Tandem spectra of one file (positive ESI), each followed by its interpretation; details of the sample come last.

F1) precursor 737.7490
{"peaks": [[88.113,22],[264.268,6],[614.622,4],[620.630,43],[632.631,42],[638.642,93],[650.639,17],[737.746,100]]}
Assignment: Ranked ion formulas (unconfirmed): C47H97N2O3+ (52% of fragment height). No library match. Retention 527 s.

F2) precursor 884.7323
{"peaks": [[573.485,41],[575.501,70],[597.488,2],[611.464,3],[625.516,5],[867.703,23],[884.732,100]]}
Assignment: Tentative composition C55H98NO7+. Retention 569 s.
Assigned peaks: m/z 884.732 precursor; m/z 867.703 C55H95O7+ loss of NH3; m/z 625.516 C41H69O4+; m/z 611.464 C39H63O5+; m/z 575.501 C37H67O4+; m/z 573.485 C37H65O4+

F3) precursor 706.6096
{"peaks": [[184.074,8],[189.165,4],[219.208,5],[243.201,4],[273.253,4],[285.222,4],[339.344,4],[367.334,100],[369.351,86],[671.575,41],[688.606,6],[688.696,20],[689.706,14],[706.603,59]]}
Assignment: Precursor loses H2O + NH3 to 671.575. Ranked ion formulas (unconfirmed): C42H80N3O5+ (63% of fragment height). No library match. Retention 552 s.

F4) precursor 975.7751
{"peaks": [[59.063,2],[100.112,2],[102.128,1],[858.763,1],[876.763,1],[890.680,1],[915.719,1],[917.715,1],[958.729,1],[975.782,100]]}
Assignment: Tentative composition C61H103N2O7+. Another ion of the same compound would help confirm this. (p = 0.85). Retention 571 s.
Assigned peaks: m/z 975.782 precursor; m/z 917.715 C59H97O7+ loss of C2H6N2; m/z 915.719 C58H95N2O6+ loss of C3H8O; m/z 890.680 C56H92NO7+ loss of C5H11N; m/z 876.763 C57H100N2O4+•; m/z 858.763 C58H100NO3+ loss of C3H3NO4; m/z 102.128 C6H16N+; m/z 100.112 C6H14N+

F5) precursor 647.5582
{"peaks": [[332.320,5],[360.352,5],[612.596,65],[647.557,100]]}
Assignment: Tentative composition C39H76NaO5+. Retention 528 s.

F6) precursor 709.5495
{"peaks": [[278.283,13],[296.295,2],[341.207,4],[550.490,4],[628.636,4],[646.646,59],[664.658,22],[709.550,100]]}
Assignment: Tentative composition C47H74NaO3+. Another ion of the same compound would help confirm this. Retention 537 s.

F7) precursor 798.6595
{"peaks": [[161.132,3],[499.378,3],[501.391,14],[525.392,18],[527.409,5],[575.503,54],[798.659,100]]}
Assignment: Tentative composition C50H88NO6+. Retention 559 s.
Assigned peaks: m/z 798.659 precursor; m/z 575.503 C37H67O4+; m/z 527.409 C34H55O4+; m/z 525.392 C34H53O4+; m/z 501.391 C32H53O4+; m/z 499.378 C32H51O4+; m/z 161.132 C12H17+

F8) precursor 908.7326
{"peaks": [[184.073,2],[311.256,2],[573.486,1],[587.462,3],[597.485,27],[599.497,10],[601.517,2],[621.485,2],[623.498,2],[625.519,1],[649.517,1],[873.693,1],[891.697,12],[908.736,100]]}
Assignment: Likely formula C57H94O7 ([M+NH4]+, ion C57H98NO7+). Class: Glycerolipids. (p = 0.97). Retention 563 s.
Assigned peaks: m/z 908.736 precursor; m/z 873.693 C57H93O6+ loss of H2O + NH3; m/z 649.517 C43H69O4+; m/z 625.519 C41H69O4+; m/z 621.485 C41H65O4+; m/z 601.517 C39H69O4+; m/z 597.485 C39H65O4+; m/z 573.486 C37H65O4+; m/z 311.256 C19H35O3+

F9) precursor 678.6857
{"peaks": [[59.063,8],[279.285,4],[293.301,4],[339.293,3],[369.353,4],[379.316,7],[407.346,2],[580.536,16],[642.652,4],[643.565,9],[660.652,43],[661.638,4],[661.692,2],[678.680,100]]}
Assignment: Reads as inorganic or metal-containing ion. A better scan would help confirm this. (p = 0.74). Retention 526 s.

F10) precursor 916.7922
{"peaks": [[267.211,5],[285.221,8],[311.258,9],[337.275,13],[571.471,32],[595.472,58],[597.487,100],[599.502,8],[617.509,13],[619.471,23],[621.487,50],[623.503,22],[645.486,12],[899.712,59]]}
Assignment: The ion is C57H106NO7+. A better scan would help confirm this. Retention 576 s.

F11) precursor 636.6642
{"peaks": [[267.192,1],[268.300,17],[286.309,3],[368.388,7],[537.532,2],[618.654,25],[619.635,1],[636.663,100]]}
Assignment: [M+H]+ of C42H85NO2; a weak lead is N-[(2S,3R)-3-hydroxyoctadecan-2-yl]tetracosanamide, CCCCCCCCCCCCCCCCCCCCCCCC(=O)NC(C)C(O)CCCCCCCCCCCCCCC or something close to it. (p = 0.53). Retention 557 s.
Structure candidates for C42H85NO2 [M+H]+, most likely first: 53% N-[(2S,3R)-3-hydroxyoctadecan-2-yl]tetracosanamide, CCCCCCCCCCCCCCCCCCCCCCCC(=O)NC(C)C(O)CCCCCCCCCCCCCCC; 5% N-(1-hydroxyoctadecan-2-yl)tetracosanamide, CCCCCCCCCCCCCCCCCCCCCCCC(=O)NC(CO)CCCCCCCCCCCCCCCC; 42% something else
Assigned peaks: m/z 636.663 precursor; m/z 618.654 C42H84NO+ loss of H2O; m/z 368.388 C24H50NO+; m/z 286.309 C18H40NO+; m/z 268.300 C18H38N+

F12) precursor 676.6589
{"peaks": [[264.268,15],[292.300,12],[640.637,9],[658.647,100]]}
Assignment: A weak lead: Cer 44:2;O2, C44H85NO3, [M+H]+. (p = 0.99). Retention 531 s.
Assigned peaks: m/z 658.647 C44H84NO2+ loss of H2O; m/z 640.637 C44H82NO+ loss of 2 H2O; m/z 292.300 C20H38N+; m/z 264.268 C18H34N+

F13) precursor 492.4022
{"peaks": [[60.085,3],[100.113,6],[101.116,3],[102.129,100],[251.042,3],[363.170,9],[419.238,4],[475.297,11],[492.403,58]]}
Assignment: Small ions: 102.129 C6H16N+. Ranked ion formulas (unconfirmed): C30H54NO4+ (40% of fragment height). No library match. Retention 577 s.

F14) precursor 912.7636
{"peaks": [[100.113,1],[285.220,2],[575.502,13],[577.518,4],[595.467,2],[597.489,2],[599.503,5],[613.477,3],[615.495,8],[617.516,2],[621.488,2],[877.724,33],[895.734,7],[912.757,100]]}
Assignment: Tentative composition C57H102NO7+. Retention 545 s.
Assigned peaks: m/z 912.757 precursor; m/z 895.734 C57H99O7+ loss of NH3; m/z 877.724 C57H97O6+ loss of H2O + NH3; m/z 617.516 C39H69O5+; m/z 615.495 C39H67O5+; m/z 599.503 C39H67O4+; m/z 597.489 C39H65O4+; m/z 577.518 C37H69O4+; m/z 575.502 C37H67O4+; m/z 285.220 C20H29O+

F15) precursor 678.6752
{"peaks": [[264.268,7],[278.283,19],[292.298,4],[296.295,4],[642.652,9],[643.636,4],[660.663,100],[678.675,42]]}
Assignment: A weak lead: Cer 44:1;O2, C44H87NO3, [M+H]+. (p = 0.57). Retention 546 s.
Assigned peaks: m/z 678.675 precursor; m/z 660.663 C44H86NO2+ loss of H2O; m/z 642.652 C44H84NO+ loss of 2 H2O; m/z 278.283 C19H36N+; m/z 264.268 C18H34N+

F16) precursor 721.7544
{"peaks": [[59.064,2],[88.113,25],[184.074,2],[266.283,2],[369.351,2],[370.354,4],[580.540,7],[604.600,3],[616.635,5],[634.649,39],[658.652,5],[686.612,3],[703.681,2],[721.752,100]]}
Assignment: Small ions: 88.113 C5H14N+. Ranked ion formulas (unconfirmed): C47H97N2O2+ (42% of fragment height). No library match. Retention 534 s.

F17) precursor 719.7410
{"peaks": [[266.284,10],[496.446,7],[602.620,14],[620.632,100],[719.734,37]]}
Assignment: Ranked ion formulas (unconfirmed): C47H95N2O2+ (74% of fragment height). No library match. Retention 526 s.

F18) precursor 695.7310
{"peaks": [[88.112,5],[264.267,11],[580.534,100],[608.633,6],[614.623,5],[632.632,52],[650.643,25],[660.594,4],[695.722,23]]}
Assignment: Reads as inorganic or metal-containing ion. (p = 0.80). Retention 534 s.

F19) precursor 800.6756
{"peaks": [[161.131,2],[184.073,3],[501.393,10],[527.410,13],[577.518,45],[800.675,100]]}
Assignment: Tentative composition C48H91NNaO6+. Another ion of the same compound would help confirm this. (p = 0.84). Retention 575 s.
Assigned peaks: m/z 800.675 precursor; m/z 501.393 C30H54NaO4+

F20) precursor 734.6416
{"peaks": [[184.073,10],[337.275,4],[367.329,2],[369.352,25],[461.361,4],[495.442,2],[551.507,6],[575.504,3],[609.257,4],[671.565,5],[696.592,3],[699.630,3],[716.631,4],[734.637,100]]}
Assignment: Precursor loses H2O to 716.631. Formula: undetermined. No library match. Retention 550 s.

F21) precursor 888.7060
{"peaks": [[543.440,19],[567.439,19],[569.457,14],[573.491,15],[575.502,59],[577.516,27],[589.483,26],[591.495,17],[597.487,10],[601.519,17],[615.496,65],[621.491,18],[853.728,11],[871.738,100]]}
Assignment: The ion is C57H94NO6+. Class: Glycerolipids. (p = 0.98). Retention 565 s.
Assigned peaks: m/z 621.491 C41H65O4+; m/z 615.496 C39H67O5+; m/z 601.519 C39H69O4+; m/z 597.487 C39H65O4+; m/z 591.495 C37H67O5+; m/z 589.483 C37H65O5+; m/z 577.516 C37H69O4+; m/z 575.502 C37H67O4+; m/z 569.457 C37H61O4+; m/z 567.439 C37H59O4+; m/z 543.440 C35H59O4+

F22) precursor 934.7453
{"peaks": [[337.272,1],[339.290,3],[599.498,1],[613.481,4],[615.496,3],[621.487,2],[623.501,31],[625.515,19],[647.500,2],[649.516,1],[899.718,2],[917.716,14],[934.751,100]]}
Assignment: Likely formula C59H96O7 ([M+NH4]+, ion C59H100NO7+). Class: Glycerolipids. (p = 0.89). Retention 570 s.
Assigned peaks: m/z 934.751 precursor; m/z 917.716 C59H97O7+ loss of NH3; m/z 649.516 C43H69O4+; m/z 647.500 C43H67O4+; m/z 625.515 C41H69O4+; m/z 623.501 C41H67O4+; m/z 621.487 C41H65O4+; m/z 615.496 C39H67O5+; m/z 613.481 C39H65O5+; m/z 339.290 C21H39O3+; m/z 337.272 C21H37O3+

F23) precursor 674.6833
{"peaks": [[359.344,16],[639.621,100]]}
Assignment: Reads as inorganic or metal-containing ion. (p = 0.80). Retention 554 s.

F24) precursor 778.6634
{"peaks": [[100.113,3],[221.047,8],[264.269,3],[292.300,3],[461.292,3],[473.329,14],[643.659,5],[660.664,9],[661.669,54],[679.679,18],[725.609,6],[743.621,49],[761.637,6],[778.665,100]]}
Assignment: Precursor loses NH3 to 761.637. Small ions: 100.113 C6H14N+. Formula: undetermined. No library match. Retention 553 s.

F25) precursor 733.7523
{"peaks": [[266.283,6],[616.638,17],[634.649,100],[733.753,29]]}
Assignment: Ranked ion formulas (unconfirmed): C48H97N2O2+ (89% of fragment height). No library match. Retention 534 s.

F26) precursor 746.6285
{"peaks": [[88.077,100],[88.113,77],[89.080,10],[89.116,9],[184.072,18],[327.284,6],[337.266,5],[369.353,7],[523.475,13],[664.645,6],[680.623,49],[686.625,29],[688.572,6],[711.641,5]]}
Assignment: The ion is C46H84NO6+. A better scan would help confirm this. Retention 552 s.

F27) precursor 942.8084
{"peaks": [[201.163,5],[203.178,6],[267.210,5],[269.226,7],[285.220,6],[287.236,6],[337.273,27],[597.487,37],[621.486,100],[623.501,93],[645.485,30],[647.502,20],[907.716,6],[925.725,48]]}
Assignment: The ion is C57H109NNaO7+. Another ion of the same compound would help confirm this. Retention 581 s.

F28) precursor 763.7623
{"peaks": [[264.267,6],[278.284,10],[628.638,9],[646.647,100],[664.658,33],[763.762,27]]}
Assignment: Likely formula C49H95NO3 ([M+NH4]+, ion C49H99N2O3+). (p = 0.75). Retention 540 s.
Assigned peaks: m/z 763.762 precursor; m/z 664.658 C43H86NO3+ loss of C6H13N; m/z 646.647 C43H84NO2+ loss of C6H15NO; m/z 278.284 C19H36N+; m/z 264.267 C18H34N+

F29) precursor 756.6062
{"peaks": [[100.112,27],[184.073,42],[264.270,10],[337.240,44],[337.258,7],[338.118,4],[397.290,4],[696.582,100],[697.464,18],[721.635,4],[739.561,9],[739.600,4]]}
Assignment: Precursor loses C2H4O2 to 696.582. Small ions: 100.112 C6H14N+. Formula: undetermined. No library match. Retention 554 s.

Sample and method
Sample origin: Homo sapiens
Study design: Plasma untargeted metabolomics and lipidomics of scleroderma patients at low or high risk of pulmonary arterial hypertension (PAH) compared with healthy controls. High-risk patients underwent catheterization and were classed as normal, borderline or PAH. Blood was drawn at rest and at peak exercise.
Material: plasma
Method: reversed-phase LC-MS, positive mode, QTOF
Treatment: peak exercise
Clinical group: scleroderma, high risk, normal pulmonary pressures
Study: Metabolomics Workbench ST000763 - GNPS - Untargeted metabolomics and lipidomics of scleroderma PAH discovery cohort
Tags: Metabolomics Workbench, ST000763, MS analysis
